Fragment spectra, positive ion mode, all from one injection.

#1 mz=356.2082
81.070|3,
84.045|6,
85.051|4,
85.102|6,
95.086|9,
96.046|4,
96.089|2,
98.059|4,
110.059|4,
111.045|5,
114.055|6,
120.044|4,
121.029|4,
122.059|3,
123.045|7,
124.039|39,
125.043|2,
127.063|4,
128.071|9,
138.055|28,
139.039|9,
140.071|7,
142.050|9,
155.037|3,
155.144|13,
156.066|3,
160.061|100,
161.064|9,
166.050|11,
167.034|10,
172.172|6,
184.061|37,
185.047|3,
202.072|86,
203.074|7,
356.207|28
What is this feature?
Ion formula probably C18H30NO6+. Retention time: 6.0 min.

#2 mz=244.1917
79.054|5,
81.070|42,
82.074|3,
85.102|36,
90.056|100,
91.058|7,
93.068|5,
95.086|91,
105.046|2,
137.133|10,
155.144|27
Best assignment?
Likely formula C13H25NO3 ([M+H]+, ion C13H26NO3+). Retention time: 6.0 min.
Chance of each structure for C13H25NO3 [M+H]+: Ala-C10:0, CCCCCCCCCC(=O)NC(C)C(=O)O (0.24); none of these (0.76)

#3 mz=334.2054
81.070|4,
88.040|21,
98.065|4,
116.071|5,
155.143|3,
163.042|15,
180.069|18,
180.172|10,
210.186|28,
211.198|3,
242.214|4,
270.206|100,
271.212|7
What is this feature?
Ion formula probably C16H32NO4S+. Retention time: 5.9 min.
Chance of each structure for C16H31NO4S [M+H]+: CCCCCCCCCCC(=O)NC(CCS(C)=O)C(=O)O (in silico) (0.08); none of these (0.92)

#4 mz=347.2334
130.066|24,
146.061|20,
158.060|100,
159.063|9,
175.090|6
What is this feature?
Ion formula probably C20H31N2O3+. Retention time: 6.2 min.

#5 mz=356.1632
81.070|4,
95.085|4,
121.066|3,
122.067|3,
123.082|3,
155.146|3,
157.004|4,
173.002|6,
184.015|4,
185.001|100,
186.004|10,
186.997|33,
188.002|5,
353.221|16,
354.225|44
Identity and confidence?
Ion formula probably C18H27ClNO4+. Much of the strong signal is not assigned to this ion. Retention time: 6.7 min.

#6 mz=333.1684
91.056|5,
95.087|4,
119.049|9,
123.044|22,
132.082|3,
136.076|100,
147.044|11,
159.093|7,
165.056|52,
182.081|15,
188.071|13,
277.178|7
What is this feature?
Composition C17H26NaO5+; not identified further. This ion alone may not settle the call. Much of the strong signal is not assigned to this ion. Retention time: 6.1 min.

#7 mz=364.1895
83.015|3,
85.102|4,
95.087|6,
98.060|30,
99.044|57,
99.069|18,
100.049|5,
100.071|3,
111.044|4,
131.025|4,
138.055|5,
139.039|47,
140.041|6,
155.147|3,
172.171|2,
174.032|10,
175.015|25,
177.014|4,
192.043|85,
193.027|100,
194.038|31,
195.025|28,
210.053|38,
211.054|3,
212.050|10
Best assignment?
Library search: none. No formula scored well. Low-mass fragments fit 139.039 C7H7O3+, 99.044 C5H7O2+, 98.060 C5H8NO+. Retention time: 6.1 min.

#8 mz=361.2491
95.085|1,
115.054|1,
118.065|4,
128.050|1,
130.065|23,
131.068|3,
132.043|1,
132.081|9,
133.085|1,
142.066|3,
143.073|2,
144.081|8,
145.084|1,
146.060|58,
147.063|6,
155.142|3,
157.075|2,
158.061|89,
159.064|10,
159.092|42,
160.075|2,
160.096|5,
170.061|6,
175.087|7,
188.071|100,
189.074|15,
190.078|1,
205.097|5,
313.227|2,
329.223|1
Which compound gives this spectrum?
Likely formula C21H32N2O3 ([M+H]+, ion C21H33N2O3+). Retention time: 6.7 min.
Chance of each structure for C21H32N2O3 [M+H]+: CCCCCCCCC(C)NC(Cc1c[nH]c2ccc(O)cc12)C(=O)O (0.09); NC(Cc1c[nH]c2ccccc12)C(=O)OCCCCCCCCCCO (in silico) (0.07); CCCCCCCCCC(O)NC(Cc1c[nH]c2ccccc12)C(=O)O (in silico) (0.04); O=C(CCCCCCCCCCO)NCCc1c[nH]c2ccc(O)cc12 (in silico) (0.04); none of these (0.76)

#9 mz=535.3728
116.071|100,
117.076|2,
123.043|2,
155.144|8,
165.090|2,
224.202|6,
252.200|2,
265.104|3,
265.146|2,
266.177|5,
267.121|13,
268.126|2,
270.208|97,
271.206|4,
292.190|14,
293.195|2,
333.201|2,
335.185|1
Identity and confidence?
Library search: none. No formula scored well. Low-mass fragments fit 155.144 C10H19O+, 116.071 C5H10NO2+. Retention time: 6.4 min.

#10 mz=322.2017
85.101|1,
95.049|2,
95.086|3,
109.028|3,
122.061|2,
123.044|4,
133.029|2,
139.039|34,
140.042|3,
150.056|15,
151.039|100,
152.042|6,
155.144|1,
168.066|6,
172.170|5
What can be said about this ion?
Likely formula C18H27NO4 ([M+H]+, ion C18H28NO4+). Retention time: 6.3 min.

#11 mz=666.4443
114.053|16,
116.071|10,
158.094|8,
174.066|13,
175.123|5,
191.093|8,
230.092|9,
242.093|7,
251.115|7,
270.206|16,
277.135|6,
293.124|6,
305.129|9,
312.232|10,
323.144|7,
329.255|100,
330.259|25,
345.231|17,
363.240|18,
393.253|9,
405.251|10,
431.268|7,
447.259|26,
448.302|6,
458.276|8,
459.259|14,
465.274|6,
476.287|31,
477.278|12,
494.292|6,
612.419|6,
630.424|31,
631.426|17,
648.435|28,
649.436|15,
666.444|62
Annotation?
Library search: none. No formula scored well. Mass differences fit H2O to 648.435, 2 H2O to 630.424. Low-mass fragments fit 116.071 C5H10NO2+. Retention time: 6.3 min.

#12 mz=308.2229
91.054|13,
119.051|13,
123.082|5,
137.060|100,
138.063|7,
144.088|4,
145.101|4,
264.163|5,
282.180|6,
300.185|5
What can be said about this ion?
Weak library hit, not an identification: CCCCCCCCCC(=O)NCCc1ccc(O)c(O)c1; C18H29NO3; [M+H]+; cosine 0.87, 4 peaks. Tentative formulas, best first: C18H30NO3+ (41% of fragment height). Top candidate: [M+H]+ of C18H29NO3. Low-mass fragments fit 91.054 C7H7+. Retention time: 6.3 min.

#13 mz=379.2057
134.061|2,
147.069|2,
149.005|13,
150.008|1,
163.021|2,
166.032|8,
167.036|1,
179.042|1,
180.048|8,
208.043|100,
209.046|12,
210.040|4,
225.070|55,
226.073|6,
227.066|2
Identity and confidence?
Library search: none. Tentative formulas, best first: C20H31N2O3S+ (68% of fragment height). Top candidate: [M+H]+ of C20H30N2O3S. Retention time: 6.5 min.

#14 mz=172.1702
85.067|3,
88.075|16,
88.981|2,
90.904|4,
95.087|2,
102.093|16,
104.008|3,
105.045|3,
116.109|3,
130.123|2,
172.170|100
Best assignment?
Composition C10H22NO+; not identified further. This scan alone may not settle the call. Retention time: 6.0 min.

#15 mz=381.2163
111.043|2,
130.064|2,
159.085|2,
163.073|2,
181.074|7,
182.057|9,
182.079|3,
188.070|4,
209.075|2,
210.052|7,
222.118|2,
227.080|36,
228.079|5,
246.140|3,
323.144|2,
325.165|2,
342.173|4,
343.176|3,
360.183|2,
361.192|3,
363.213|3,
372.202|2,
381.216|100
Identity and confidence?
Likely C10:0 N-Acyl Tryptophan, CCCCCCCCCC(=O)NC(Cc1c[nH]c2ccccc12)C(=O)O or a close isomer (C21H30N2O3, [M+Na]+). Class: Carboxylic acids and derivatives. Retention time: 6.7 min.
Chance of each structure for C21H30N2O3 [M+Na]+: C10:0 N-Acyl Tryptophan, CCCCCCCCCC(=O)NC(Cc1c[nH]c2ccccc12)C(=O)O (0.44); none of these (0.56)

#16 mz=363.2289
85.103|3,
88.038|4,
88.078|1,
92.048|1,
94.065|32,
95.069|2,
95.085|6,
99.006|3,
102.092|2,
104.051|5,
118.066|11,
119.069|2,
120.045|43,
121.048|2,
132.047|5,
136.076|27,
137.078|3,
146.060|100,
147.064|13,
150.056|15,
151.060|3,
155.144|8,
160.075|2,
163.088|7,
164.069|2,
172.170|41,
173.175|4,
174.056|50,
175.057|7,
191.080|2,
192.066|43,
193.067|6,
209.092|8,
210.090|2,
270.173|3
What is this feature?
[M+H]+ of C20H30N2O4, probably 4-(2-aminophenyl)-2-(decanoylamino)-4-oxobutanoic acid, CCCCCCCCCC(=O)NC(CC(=O)c1ccccc1N)C(=O)O. Retention time: 6.6 min.
Chance of each structure for C20H30N2O4 [M+H]+: 4-(2-aminophenyl)-2-(decanoylamino)-4-oxobutanoic acid, CCCCCCCCCC(=O)NC(CC(=O)c1ccccc1N)C(=O)O (0.77); none of these (0.23)

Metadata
MS platform: maXis
Run type: standard
Material: synthetic N-acyl amide mixture from C10:0 fatty acid
Method: LC-MS/MS positive mode, maXis Q-ToF
Title: Synthetic mixtures of acyl amides
Tags: acyl amides, lipid
Accession: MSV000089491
